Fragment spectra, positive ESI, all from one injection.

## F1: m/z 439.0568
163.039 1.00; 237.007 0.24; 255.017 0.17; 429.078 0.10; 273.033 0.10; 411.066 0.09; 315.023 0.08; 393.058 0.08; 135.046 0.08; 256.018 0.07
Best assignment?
Likely calcium adduct ion: CaC17H19O11+. This scan alone may not settle the call. Estimated probability 0.66. Elutes at 58 s.

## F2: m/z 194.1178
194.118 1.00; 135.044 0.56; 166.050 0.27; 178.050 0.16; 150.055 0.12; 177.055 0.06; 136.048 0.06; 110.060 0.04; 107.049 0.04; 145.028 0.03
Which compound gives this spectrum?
Likely formula C11H15NO2 ([M+H]+, ion C11H16NO2+). Estimated probability 0.71. Elutes at 58 s.
Annotated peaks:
  107.049: C7H7O+ (loss of C4H9NO)
  110.060: C6H8NO+ (loss of C5H8O)
  135.044: C8H7O2+ (loss of C3H9N)
  150.055: C8H8NO2+ (loss of C3H8)
  194.118: C11H16NO2+ (precursor)

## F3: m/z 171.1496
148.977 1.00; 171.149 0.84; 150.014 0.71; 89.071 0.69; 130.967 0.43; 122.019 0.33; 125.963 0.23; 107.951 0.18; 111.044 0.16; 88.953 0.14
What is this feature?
Tentative composition C9H19N2O+. This scan alone may not settle the call. Some main peaks are unassigned, so the spectrum may be mixed. Elutes at 61 s.

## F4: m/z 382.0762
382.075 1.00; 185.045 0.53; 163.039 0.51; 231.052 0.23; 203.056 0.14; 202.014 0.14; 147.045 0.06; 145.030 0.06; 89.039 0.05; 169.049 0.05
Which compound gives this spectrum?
Precursor loses C6H12O6 to 202.014. Fragments with one fitting formula: 89.039 C7H5+. No confident formula. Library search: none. Elutes at 62 s.

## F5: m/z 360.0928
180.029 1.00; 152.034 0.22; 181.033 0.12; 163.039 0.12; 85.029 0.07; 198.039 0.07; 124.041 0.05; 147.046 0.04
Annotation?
Likely formula C14H17NO10 ([M+H]+, ion C14H18NO10+). This scan alone may not settle the call. Estimated probability 0.86. Elutes at 62 s.
Annotated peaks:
  85.029: C4H5O2+
  152.034: C7H6NO3+
  163.039: C9H7O3+
  180.029: C8H6NO4+
  198.039: C8H8NO5+
Candidates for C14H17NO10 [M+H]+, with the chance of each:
  TRIBOA-glucoside, O=C1C(OC2OC(CO)C(O)C(O)C2O)Oc2cc(O)ccc2N1O: 0.43
  none of these: 0.57

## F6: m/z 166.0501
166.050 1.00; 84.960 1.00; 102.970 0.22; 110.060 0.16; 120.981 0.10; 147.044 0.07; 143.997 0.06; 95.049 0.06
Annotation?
Likely calcium adduct ion: CaC2H12N3O3+. Estimated probability 0.59. Elutes at 63 s.

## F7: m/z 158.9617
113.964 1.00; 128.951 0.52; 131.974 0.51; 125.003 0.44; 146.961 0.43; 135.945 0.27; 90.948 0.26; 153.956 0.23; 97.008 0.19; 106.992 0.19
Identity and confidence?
Likely inorganic or metal-containing ion. Estimated probability 0.80. Elutes at 64 s.

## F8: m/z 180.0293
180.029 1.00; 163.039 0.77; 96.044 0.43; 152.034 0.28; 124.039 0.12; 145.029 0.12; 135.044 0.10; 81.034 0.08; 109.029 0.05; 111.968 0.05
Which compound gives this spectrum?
The ion is C8H6NO4+. This scan alone may not settle the call. Elutes at 65 s.

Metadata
Sample origin: Zea mays with Bacillus subtilis
Acquired on: Q-Exactive
Preparation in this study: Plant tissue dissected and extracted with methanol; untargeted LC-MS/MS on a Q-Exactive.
Material: corn plant tissue
Treatment: Bacillus subtilis inoculation
Extract: methanol
Data set: Corn-Bacillus Interaction V
